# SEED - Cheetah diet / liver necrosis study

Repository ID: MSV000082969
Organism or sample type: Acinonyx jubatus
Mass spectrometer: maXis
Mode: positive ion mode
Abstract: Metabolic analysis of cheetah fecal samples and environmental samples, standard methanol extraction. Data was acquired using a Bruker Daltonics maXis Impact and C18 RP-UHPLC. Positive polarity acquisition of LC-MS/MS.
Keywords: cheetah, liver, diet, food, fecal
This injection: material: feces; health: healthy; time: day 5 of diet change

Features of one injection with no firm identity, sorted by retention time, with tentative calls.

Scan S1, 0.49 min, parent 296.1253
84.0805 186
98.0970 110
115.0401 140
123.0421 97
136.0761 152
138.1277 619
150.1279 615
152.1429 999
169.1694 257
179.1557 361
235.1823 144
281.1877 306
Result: Ranked ion formulas (unconfirmed): C11H23NO6P+ 0.22. Low-mass fragments fit 152.1429 C10H18N+, 150.1279 C10H16N+, 138.1277 C9H16N+, 136.0761 C8H10NO+, 98.0970 C6H12N+, 84.0805 C5H10N+.

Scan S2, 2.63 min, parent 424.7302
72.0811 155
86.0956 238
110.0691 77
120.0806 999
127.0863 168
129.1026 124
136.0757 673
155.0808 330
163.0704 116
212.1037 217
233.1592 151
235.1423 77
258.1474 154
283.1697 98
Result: Low-mass fragments fit 136.0757 C8H10NO+, 129.1026 C6H13N2O+, 127.0863 C6H11N2O+, 120.0806 C8H10N+, 72.0811 C4H10N+.

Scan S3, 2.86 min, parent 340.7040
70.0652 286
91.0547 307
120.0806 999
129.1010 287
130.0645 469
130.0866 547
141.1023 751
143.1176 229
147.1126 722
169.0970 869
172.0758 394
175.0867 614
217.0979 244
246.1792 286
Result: Low-mass fragments fit 130.0866 C6H12NO2+, 130.0645 C9H8N+, 120.0806 C8H10N+, 91.0547 C7H7+, 70.0652 C4H8N+.

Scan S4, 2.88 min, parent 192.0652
107.0499 159 C7H7O+ (C3H3NO2 lost)
118.0658 59 C8H8N+ (C2H2O3 lost)
128.0494 440 C9H6N+ (CH2O2 + H2O lost)
129.0524 72
132.0470 102
135.0444 351 C8H7O2+ (C2H3NO lost)
146.0602 999 C9H8NO+ (CH2O2 lost)
147.0640 101
Result: Likely (2-oxo-2,3-dihydro-1H-indol-3-yl)acetic acid, O=C(O)CC1C(O)=Nc2ccccc21 (C10H9NO3, [M+H]+). Class: Indoles and derivatives.
Ranked candidates for C10H9NO3 [M+H]+: (2-oxo-2,3-dihydro-1H-indol-3-yl)acetic acid, O=C(O)CC1C(O)=Nc2ccccc21 (0.86); none of these (0.14)

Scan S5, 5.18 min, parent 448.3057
145.1019 282 C11H13+
149.1337 164
159.1168 151 C12H15+
199.1462 153
201.1649 188
209.1318 114 C16H17+
213.1629 138 C16H21+
225.1652 102
309.2571 999 C23H33+
310.2631 270
337.2543 232
355.2638 483 C24H35O2+ (C2H7NO3 lost)
356.2682 114
448.3033 106 precursor
Result: The ion is C26H42NO5+. A better scan would help confirm this.

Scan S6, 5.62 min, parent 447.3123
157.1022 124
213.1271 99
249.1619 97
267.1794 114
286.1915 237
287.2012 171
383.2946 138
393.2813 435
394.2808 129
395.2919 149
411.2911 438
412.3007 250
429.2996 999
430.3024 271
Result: The ion is C27H43O5+.

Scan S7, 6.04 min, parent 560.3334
188.0684 85 C9H11NNaO2+
413.2673 89
431.2515 65
437.2543 30
560.3348 999 precursor
Result: Likely formula C33H47NO5 ([M+Na]+, ion C33H47NNaO5+). This ion alone may not settle the call.

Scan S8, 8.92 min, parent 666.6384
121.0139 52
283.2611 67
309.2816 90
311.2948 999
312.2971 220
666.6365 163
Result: Ranked ion formulas (unconfirmed): C42H84NO4+ 0.34.

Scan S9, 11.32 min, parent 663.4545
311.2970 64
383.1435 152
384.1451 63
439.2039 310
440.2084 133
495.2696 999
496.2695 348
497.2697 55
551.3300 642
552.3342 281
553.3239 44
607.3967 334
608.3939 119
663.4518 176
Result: Ion formula probably C42H64O4P+. This ion alone may not settle the call.
